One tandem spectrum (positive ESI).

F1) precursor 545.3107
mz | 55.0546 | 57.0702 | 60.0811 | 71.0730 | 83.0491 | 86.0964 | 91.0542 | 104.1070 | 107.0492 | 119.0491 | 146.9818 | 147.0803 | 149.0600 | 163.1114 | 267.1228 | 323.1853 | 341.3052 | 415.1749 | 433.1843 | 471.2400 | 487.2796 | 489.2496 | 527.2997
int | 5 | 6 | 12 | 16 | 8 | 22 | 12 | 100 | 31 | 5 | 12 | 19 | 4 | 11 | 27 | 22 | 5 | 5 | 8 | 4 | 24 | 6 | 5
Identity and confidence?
Fragments with one fitting formula: 107.0492 C7H7O+, 104.1070 C5H14NO+, 91.0542 C7H7+, 86.0964 C5H12N+, 83.0491 C5H7O+, 60.0811 C3H10N+, 57.0702 C4H9+. No formula scored well. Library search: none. RT 14.7 min.

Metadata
Species: Homo sapiens
Acquired on: Q Exactive
Run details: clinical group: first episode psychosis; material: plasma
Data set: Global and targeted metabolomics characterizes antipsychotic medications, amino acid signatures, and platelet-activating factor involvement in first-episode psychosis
